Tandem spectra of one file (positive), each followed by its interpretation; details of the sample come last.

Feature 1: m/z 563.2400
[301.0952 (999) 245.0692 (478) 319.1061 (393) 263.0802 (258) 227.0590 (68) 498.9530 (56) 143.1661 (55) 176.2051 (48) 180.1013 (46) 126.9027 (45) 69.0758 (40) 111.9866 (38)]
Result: No confident formula. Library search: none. Retention time: 189 s.

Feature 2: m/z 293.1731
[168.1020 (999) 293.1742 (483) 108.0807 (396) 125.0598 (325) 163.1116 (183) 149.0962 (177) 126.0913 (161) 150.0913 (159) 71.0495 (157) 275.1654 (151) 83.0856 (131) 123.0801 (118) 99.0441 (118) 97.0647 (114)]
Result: Ion formula C17H25O4+; adduct and structure open. A better scan would help confirm this. Retention time: 197 s.
Assigned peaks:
  293.1742: C17H25O4+ precursor
  163.1116: C11H15O+
  149.0962: C10H13O+
  125.0598: C7H9O2+
  123.0801: C8H11O+
  99.0441: C5H7O2+
  97.0647: C6H9O+
  83.0856: C6H11+
  71.0495: C4H7O+

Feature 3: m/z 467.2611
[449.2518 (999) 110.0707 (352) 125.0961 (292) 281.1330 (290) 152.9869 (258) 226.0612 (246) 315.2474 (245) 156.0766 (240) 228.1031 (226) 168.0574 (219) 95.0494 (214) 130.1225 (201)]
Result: Best ion formula, uncertain: C23H40NaO8+. A better scan would help confirm this. Retention time: 198 s.
Assigned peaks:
  449.2518: C23H38NaO7+
  168.0574: C12H8O+•
  125.0961: C8H13O+
  95.0494: C6H7O+

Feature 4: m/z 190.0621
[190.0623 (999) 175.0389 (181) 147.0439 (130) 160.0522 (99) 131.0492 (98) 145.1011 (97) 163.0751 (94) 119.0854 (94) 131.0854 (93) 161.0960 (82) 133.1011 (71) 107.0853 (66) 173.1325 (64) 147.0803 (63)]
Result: Probably not a sample metabolite as such: calcium adduct ion, CaC5H14N2O3+. Retention time: 193 s.

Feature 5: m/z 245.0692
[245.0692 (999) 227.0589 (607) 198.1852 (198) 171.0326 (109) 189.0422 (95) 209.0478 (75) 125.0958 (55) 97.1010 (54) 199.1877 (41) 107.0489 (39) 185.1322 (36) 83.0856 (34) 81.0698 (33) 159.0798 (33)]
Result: Losses from the precursor: H2O to 227.0589, 2 H2O to 209.0478. By mass alone: 125.0958 C8H13O+, 107.0489 C7H7O+, 97.1010 C7H13+, 83.0856 C6H11+, 81.0698 C6H9+. No confident formula. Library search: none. Retention time: 195 s.

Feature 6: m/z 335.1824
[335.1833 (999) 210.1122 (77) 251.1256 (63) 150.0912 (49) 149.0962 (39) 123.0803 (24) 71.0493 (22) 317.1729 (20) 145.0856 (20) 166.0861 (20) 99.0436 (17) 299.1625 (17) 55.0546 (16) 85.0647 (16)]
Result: Likely formula C17H28O5 ([M+Na]+, ion C17H28NaO5+). Retention time: 199 s.
Assigned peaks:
  335.1833: C17H28NaO5+ precursor
  317.1729: C17H26NaO4+
  251.1256: C12H20NaO4+
  149.0962: C10H13O+
  145.0856: C7H13O3+
  123.0803: C8H11O+
  99.0436: C5H7O2+
  85.0647: C5H9O+
  71.0493: C4H7O+
  55.0546: C4H7+

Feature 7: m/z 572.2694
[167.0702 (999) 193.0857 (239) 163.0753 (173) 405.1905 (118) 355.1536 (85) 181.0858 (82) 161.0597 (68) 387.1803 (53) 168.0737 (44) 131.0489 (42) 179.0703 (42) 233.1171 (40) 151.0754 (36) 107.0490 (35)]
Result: [M+NH4]+ of C27H38O12; a weak lead is Ssioriside, COc1cc(CC(CO)C(COC2OCC(O)C(O)C2O)Cc2cc(OC)c(O)c(OC)c2)cc(OC)c1O or something close to it. Retention time: 187 s.
Assigned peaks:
  405.1905: C22H29O7+
  193.0857: C11H13O3+
  181.0858: C10H13O3+
  179.0703: C10H11O3+
  167.0702: C9H11O3+
  163.0753: C10H11O2+
  161.0597: C10H9O2+
  131.0489: C9H7O+
Chance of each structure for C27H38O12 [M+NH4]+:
  Ssioriside, COc1cc(CC(CO)C(COC2OCC(O)C(O)C2O)Cc2cc(OC)c(O)c(OC)c2)cc(OC)c1O (0.69)
  other (0.31)

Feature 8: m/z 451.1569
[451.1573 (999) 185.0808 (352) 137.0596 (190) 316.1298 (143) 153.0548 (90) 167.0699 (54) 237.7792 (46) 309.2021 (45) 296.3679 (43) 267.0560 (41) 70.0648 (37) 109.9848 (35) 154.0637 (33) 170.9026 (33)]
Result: By mass alone: 153.0548 C8H9O3+, 70.0648 C4H8N+. No confident formula. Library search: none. Retention time: 186 s.

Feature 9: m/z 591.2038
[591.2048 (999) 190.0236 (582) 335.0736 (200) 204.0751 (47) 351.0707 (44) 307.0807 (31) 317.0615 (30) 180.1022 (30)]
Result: Best ion formula, uncertain: C27H36NaO13+. Retention time: 193 s.
Assigned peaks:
  591.2048: C27H36NaO13+ precursor
  351.0707: C16H15O9+
  335.0736: C14H16NaO8+
  307.0807: C15H15O7+
  190.0236: C8H7NaO4+•

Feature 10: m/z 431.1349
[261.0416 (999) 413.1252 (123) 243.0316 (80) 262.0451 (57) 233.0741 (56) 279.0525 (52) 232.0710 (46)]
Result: Best ion formula, uncertain: C22H23O9+. A better scan would help confirm this. Retention time: 196 s.

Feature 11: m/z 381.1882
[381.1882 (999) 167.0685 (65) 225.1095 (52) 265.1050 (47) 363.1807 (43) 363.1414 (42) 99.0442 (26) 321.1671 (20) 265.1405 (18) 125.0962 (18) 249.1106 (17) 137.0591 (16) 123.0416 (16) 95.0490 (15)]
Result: Losses from the precursor: C2H4O2 to 321.1671. By mass alone: 125.0962 C8H13O+, 99.0442 C5H7O2+, 95.0490 C6H7O+. No confident formula. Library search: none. Retention time: 194 s.

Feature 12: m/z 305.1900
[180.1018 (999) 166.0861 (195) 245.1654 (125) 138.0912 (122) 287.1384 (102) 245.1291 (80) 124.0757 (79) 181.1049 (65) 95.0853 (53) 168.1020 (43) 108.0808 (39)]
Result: By mass alone: 95.0853 C7H11+. No confident formula. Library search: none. Retention time: 201 s.

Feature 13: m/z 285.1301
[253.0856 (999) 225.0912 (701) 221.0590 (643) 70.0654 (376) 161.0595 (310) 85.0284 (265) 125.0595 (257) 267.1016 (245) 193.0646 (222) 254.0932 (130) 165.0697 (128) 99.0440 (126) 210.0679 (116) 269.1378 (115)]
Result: By mass alone: 99.0440 C5H7O2+, 85.0284 C4H5O2+, 70.0654 C4H8N+. No confident formula. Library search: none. Retention time: 191 s.

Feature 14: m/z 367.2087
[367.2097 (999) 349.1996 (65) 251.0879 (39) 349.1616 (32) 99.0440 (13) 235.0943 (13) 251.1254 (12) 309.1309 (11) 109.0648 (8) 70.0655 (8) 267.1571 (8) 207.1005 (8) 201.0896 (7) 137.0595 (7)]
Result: Losses from the precursor: H2O to 349.1996. By mass alone: 109.0648 C7H9O+, 99.0440 C5H7O2+, 70.0655 C4H8N+. No confident formula. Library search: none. Retention time: 184 s.

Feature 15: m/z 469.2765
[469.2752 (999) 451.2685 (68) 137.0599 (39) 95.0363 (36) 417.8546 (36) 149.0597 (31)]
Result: Best ion formula, uncertain: C21H37N6O6+. Retention time: 183 s.
Assigned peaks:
  469.2752: C21H37N6O6+ precursor
  149.0597: C9H9O2+
  137.0599: C8H9O2+
  95.0363: C5H5NO+•

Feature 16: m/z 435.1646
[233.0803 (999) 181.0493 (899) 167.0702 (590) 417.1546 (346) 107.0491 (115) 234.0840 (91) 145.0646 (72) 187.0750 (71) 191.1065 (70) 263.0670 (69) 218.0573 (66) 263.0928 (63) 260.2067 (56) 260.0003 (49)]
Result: [M+H]+ of C22H26O9; best candidate, uncertain: Ciwujiatone, COc1cc(C(=O)C2COC(c3cc(OC)c(O)c(OC)c3)C2CO)cc(OC)c1O. Likely class: Furanoid lignans. Retention time: 181 s.
Assigned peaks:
  417.1546: C22H25O8+
  233.0803: C13H13O4+
  191.1065: C12H15O2+
  187.0750: C12H11O2+
  181.0493: C9H9O4+
  167.0702: C9H11O3+
  145.0646: C10H9O+
  107.0491: C7H7O+
Chance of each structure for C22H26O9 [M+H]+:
  Ciwujiatone, COc1cc(C(=O)C2COC(c3cc(OC)c(O)c(OC)c3)C2CO)cc(OC)c1O (0.62)
  other (0.38)

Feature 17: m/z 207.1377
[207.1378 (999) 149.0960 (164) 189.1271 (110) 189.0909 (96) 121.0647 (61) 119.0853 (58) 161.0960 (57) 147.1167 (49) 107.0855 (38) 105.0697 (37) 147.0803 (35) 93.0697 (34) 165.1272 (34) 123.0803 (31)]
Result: Likely formula C13H18O2 ([M+H]+, ion C13H19O2+). Retention time: 190 s.
Assigned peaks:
  207.1378: C13H19O2+ precursor
  189.1271: C13H17O+
  165.1272: C11H17O+
  161.0960: C11H13O+
  149.0960: C10H13O+
  147.1167: C11H15+
  147.0803: C10H11O+
  123.0803: C8H11O+
  121.0647: C8H9O+
  119.0853: C9H11+
  107.0855: C8H11+
  105.0697: C8H9+
  93.0697: C7H9+
Chance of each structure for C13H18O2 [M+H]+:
  4-Oxo-b-ionone, CC(=O)C=CC1=C(C)C(=O)CCC1(C)C (0.07)
  CC1=CCC2(O1)C(C)=CC(=O)CC2(C)C (0.06)
  3,5,5-trimethyl-4-[(E)-3-oxobut-1-enyl]cyclohex-3-en-1-one, CC(=O)C=CC1=C(C)CC(=O)CC1(C)C (0.05)
  other (0.82)

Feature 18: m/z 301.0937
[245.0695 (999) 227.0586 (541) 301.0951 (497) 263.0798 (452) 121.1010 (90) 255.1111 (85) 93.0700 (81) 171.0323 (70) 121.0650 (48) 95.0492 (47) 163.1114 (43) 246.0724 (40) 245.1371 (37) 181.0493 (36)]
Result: By mass alone: 121.1010 C9H13+, 93.0700 C7H9+. No confident formula. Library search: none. Retention time: 189 s.

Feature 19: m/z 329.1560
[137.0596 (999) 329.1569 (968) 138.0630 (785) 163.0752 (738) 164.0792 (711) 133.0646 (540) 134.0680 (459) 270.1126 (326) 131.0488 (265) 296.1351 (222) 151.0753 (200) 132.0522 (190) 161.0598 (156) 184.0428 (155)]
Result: No confident formula. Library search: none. Retention time: 185 s.

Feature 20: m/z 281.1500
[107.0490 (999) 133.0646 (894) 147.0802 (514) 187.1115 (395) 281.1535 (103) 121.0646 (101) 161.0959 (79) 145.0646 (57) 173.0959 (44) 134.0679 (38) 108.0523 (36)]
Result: By mass alone: 121.0646 C8H9O+, 107.0490 C7H7O+. Ranked ion formulas (unconfirmed): C14H21N2O4+ (94% of fragment height). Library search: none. Retention time: 198 s.

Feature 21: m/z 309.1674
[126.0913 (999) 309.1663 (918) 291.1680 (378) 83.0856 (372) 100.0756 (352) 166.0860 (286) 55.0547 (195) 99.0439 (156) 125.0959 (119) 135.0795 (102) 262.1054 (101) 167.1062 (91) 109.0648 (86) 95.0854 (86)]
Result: By mass alone: 126.0913 C7H12NO+, 125.0959 C8H13O+, 109.0648 C7H9O+, 100.0756 C5H10NO+, 99.0439 C5H7O2+, 95.0854 C7H11+, 83.0856 C6H11+, 55.0547 C4H7+. No confident formula. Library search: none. Retention time: 184 s.

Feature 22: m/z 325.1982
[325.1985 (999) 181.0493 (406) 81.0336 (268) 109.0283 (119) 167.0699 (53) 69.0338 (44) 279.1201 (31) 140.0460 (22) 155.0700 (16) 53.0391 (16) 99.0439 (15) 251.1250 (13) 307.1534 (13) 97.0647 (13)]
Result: By mass alone: 109.0283 C6H5O2+, 81.0336 C5H5O+, 69.0338 C4H5O+. No confident formula. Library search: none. Retention time: 182 s.

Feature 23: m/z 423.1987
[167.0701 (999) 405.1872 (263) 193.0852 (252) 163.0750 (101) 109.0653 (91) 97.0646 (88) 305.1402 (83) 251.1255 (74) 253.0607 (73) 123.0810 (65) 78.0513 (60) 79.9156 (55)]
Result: Ranked ion formulas (unconfirmed): C20H32NaO8+ (71% of fragment height). If right, neutral C20H32O8, [M+Na]+. Under C20H32NaO8+: main product ions: 405.1872 C20H30NaO7+, 251.1255 C12H20NaO4+, 193.0852 C11H13O3+, 167.0701 C9H11O3+, 163.0750 C10H11O2+, 123.0810 C8H11O+, 109.0653 C7H9O+, 97.0646 C6H9O+. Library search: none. Retention time: 195 s.

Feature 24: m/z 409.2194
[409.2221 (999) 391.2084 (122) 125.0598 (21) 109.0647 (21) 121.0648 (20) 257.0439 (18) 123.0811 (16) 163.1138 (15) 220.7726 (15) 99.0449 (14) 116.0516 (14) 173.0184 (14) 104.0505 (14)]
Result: Losses from the precursor: H2O to 391.2084. By mass alone: 125.0598 C7H9O2+, 121.0648 C8H9O+, 109.0647 C7H9O+. No confident formula. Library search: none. Retention time: 186 s.

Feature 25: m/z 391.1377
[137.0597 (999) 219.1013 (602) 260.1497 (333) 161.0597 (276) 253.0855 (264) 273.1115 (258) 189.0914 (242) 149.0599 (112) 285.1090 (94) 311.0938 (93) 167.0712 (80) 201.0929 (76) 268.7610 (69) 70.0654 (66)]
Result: Likely formula C20H22O8 ([M+H]+, ion C20H23O8+). Retention time: 183 s.
Assigned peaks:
  273.1115: C16H17O4+
  253.0855: C16H13O3+
  219.1013: C13H15O3+
  189.0914: C12H13O2+
  161.0597: C10H9O2+
  149.0599: C9H9O2+
  137.0597: C8H9O2+

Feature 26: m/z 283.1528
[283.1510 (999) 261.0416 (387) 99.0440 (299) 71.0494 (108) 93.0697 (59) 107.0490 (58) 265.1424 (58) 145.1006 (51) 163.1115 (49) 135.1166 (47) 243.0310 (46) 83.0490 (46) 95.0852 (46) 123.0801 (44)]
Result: Losses from the precursor: H2O to 265.1424. By mass alone: 163.1115 C11H15O+, 145.1006 C11H13+, 135.1166 C10H15+, 123.0801 C8H11O+, 107.0490 C7H7O+, 99.0440 C5H7O2+, 95.0852 C7H11+, 93.0697 C7H9+, 83.0490 C5H7O+, 71.0494 C4H7O+. No confident formula. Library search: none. Retention time: 194 s.

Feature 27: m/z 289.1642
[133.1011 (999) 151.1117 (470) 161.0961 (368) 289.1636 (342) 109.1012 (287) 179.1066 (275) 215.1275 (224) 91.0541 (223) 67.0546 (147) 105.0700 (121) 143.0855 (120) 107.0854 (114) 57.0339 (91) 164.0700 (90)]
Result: A weak lead: MG 11:2;O2, C14H24O6, [M+H]+. Retention time: 185 s.
Assigned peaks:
  289.1636: C14H25O6+ precursor
  215.1275: C11H19O4+
  179.1066: C11H15O2+
  161.0961: C11H13O+
  151.1117: C10H15O+
  143.0855: C11H11+
  133.1011: C10H13+
  109.1012: C8H13+
  107.0854: C8H11+
  105.0700: C8H9+
  91.0541: C7H7+
  67.0546: C5H7+
  57.0339: C3H5O+

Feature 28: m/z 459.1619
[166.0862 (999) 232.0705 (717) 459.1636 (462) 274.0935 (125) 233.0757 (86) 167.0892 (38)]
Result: Ion formula C22H28NaO9+; adduct and structure open. A better scan would help confirm this. Retention time: 197 s.

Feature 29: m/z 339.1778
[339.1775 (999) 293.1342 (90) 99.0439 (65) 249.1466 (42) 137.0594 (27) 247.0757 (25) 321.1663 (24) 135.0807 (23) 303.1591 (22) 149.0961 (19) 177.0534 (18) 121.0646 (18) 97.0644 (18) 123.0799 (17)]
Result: Best ion formula, uncertain: C16H28NaO6+. Retention time: 197 s.
Assigned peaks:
  339.1775: C16H28NaO6+ precursor
  321.1663: C16H26NaO5+
  249.1466: C13H22NaO3+
  149.0961: C10H13O+
  137.0594: C8H9O2+
  135.0807: C9H11O+
  123.0799: C8H11O+
  121.0646: C8H9O+
  99.0439: C5H7O2+
  97.0644: C6H9O+

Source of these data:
Organism or sample type: Homo sapiens
Mass spectrometer: Q Exactive
Run details: treatment: sleep restriction/sleep loss; method: C18 reverse phase, positive mode, Q Exactive; material: stool; extract: ethanol-water (9:1); time: visit 2
Study: ONR Primary - Stool
